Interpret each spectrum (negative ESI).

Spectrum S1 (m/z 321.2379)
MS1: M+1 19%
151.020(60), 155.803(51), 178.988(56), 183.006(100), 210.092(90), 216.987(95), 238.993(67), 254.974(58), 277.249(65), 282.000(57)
Neutral losses: CO2 to 277.249. Elutes at 9.0 min. Energy setting: 23.

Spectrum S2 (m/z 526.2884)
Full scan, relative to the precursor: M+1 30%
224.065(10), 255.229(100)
Composition C25H46NNaO7P-; not identified further. This ion alone may not settle the call. Some main peaks are unassigned, so the spectrum may be mixed. Elutes at 9.0 min. Energy setting: 40.

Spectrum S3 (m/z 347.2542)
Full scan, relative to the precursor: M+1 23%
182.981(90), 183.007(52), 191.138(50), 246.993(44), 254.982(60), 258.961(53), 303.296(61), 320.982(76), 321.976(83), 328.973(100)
Tentative composition C22H35O3-. This scan alone may not settle the call. Some main peaks are unassigned, so the spectrum may be mixed. Elutes at 9.2 min. Energy setting: 25.

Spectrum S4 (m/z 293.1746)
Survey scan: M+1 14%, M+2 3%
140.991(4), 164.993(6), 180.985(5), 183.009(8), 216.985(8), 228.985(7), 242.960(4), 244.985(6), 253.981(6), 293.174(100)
Tentative composition C17H25O4-. This scan alone may not settle the call. Elutes at 9.3 min. Energy setting: 21.

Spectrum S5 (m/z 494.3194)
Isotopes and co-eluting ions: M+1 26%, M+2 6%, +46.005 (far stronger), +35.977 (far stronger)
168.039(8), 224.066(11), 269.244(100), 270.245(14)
Composition C24H49NO7P-; not identified further. This scan alone may not settle the call. Some main peaks are unassigned, so the spectrum may be mixed. Elutes at 9.4 min. Energy setting: 37.

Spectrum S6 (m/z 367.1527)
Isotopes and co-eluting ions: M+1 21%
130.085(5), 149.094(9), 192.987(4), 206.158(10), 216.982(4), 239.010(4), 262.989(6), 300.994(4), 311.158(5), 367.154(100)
Tentative composition C22H23O5-. Elutes at 9.4 min. Energy setting: 27.

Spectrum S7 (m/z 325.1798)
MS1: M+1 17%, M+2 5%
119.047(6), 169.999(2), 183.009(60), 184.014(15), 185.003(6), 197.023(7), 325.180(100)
Likely iron adduct ion: FeC12H33N2O4-. Estimated probability 0.54. Elutes at 9.5 min. Energy setting: 24.

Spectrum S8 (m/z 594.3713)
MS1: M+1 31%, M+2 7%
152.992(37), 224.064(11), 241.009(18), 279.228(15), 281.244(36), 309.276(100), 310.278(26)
Likely formula C28H56NO7P ([M+HCOO]-, ion C29H57NO9P-). Elutes at 9.7 min. Energy setting: 45.

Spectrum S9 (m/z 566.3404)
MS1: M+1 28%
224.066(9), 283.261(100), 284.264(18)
Formula candidates: C29H48N3O8- 0.24. Elutes at 9.7 min. Energy setting: 43.

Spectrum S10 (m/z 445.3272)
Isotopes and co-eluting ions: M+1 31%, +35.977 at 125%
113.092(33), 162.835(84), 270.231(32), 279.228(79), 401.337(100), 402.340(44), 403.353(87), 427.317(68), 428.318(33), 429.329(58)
Neutral losses: H2O to 427.317, CO2 to 401.337. Elutes at 9.8 min. Energy setting: 33.

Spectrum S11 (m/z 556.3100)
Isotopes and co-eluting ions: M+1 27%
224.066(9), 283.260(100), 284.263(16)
Unassigned. Elutes at 9.8 min. Energy setting: 42.

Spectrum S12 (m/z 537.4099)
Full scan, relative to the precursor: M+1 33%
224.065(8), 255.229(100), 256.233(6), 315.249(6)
No confident match or formula. Elutes at 9.8 min. Energy setting: 41.

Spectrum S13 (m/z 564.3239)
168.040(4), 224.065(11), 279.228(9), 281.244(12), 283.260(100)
Formula candidates: C29H46N3O8- 0.17. Elutes at 9.8 min. Energy setting: 43.

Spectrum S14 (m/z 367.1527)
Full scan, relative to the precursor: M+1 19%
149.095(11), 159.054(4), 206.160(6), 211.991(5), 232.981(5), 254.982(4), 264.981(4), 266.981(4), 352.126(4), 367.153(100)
Tentative composition C22H23O5-. Elutes at 9.9 min. Energy setting: 27.

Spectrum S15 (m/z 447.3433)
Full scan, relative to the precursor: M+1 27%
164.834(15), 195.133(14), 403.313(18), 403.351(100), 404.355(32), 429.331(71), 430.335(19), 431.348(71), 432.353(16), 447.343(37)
Tentative composition C28H47O4-. This scan alone may not settle the call. Some main peaks are unassigned, so the spectrum may be mixed. Elutes at 9.9 min. Energy setting: 33.

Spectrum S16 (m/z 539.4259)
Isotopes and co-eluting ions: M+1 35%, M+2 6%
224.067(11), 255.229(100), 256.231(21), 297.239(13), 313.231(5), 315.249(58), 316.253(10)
Composition C32H59O6-; not identified further. This scan alone may not settle the call. Some main peaks are unassigned, so the spectrum may be mixed. Elutes at 9.9 min. Energy setting: 41.

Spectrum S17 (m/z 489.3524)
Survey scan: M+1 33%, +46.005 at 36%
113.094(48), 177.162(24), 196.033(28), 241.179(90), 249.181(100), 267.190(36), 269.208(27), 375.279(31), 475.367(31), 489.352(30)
Tentative composition C28H50NaO5-. This ion alone may not settle the call. Estimated probability 0.85. Elutes at 10.0 min. Energy setting: 37.
Assigned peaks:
- 489.352 = C28H50NaO5- (precursor)
- 269.208 = C14H30NaO3-
- 249.181 = C14H26NaO2-
- 241.179 = C14H25O3-

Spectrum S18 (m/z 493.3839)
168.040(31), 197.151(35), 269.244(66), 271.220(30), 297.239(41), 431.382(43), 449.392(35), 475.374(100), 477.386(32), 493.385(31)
Neutral losses: H2O to 475.374, CO2 to 449.392. Elutes at 10.0 min. Energy setting: 37.

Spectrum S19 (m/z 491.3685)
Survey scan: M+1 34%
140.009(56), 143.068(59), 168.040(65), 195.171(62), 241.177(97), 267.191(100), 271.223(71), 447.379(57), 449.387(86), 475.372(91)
Neutral losses: CO2 to 447.379. Elutes at 10.0 min. Energy setting: 37.

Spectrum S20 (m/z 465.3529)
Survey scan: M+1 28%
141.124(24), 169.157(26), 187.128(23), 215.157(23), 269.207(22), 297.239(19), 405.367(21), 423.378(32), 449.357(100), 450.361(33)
Tentative composition C28H49O5-. This ion alone may not settle the call. Some main peaks are unassigned, so the spectrum may be mixed. Elutes at 10.0 min. Energy setting: 35.

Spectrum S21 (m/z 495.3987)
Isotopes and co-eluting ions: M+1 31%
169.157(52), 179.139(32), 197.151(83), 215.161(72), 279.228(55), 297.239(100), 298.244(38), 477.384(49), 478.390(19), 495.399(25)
Unknown. Elutes at 10.1 min. Energy setting: 37.

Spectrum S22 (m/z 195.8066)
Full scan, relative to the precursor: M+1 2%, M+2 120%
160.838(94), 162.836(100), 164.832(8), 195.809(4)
Likely inorganic or metal-containing ion. Estimated probability 0.80. Elutes at 10.2 min. Energy setting: 13.2.

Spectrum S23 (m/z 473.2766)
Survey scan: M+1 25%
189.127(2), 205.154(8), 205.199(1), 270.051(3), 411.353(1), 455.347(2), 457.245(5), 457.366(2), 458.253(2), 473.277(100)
Tentative composition C28H42O4P-. This scan alone may not settle the call. Elutes at 10.2 min. Energy setting: 35.4.

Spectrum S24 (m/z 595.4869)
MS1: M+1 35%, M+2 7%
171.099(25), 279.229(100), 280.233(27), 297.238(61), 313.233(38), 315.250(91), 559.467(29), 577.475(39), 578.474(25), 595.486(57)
Possibly a dimer of the ion at 297.238. Neutral losses: H2O to 577.475, 2 H2O to 559.467. Elutes at 10.2 min. Energy setting: 45.

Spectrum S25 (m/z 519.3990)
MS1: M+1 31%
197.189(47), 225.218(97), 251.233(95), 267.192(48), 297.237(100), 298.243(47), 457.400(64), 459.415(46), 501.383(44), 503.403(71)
Unassigned. Elutes at 10.3 min. Energy setting: 39.

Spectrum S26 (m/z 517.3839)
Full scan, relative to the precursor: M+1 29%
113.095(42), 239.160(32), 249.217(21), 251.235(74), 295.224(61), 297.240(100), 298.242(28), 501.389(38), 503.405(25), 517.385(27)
Likely formula C30H56O5 ([M+Na-2H]-, ion C30H54NaO5-). This ion alone may not settle the call. Estimated probability 0.88. Elutes at 10.3 min. Energy setting: 39.
Assigned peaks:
- 517.385 = C30H54NaO5- (precursor)
- 249.217 = C15H30NaO-
- 239.160 = C12H24NaO3-

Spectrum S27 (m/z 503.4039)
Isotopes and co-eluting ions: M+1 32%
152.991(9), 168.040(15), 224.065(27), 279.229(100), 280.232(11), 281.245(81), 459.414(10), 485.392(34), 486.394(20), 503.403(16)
Tentative composition C32H55O4-. This scan alone may not settle the call. Elutes at 10.4 min. Energy setting: 38.

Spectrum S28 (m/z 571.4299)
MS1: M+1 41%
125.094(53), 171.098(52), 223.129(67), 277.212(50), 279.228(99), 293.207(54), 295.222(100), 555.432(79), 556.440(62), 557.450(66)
Tentative composition C34H60NaO5-. This ion alone may not settle the call. Estimated probability 0.80. Elutes at 10.4 min. Energy setting: 43.
Assigned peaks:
- 295.222 = C16H32NaO3-
- 293.207 = C16H30NaO3-
- 279.228 = C16H32NaO2-
- 277.212 = C16H30NaO2-
- 223.129 = C11H20NaO3-
- 171.098 = C7H16NaO3-
- 125.094 = C6H14NaO-

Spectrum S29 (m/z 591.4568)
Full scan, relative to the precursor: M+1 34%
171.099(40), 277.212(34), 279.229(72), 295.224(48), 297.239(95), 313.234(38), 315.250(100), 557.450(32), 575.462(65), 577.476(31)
Tentative composition C36H63O6-. This ion alone may not settle the call. Some main peaks are unassigned, so the spectrum may be mixed. Elutes at 10.4 min. Energy setting: 45.

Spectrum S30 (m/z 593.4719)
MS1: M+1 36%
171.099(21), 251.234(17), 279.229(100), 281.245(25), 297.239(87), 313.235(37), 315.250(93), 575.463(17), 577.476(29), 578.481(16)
Tentative composition C36H65O6-. This ion alone may not settle the call. Some main peaks are unassigned, so the spectrum may be mixed. Elutes at 10.5 min. Energy setting: 45.

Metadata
Sample origin: Homo sapiens
Mass spectrometer: Agilent 6550 QTOF
Study design: Case-control metabolomics of follicular fluid from women undergoing IVF, comparing women with unexplained infertility to controls whose male partners had abnormal semen parameters. Samples were analysed by HILIC and reversed-phase LC-MS/MS in positive and negative modes.
This injection: material: follicular fluid; clinical group: unexplained infertility; method: RPLC negative mode; sample source: Follicular fluid; fertility status: UI
Title: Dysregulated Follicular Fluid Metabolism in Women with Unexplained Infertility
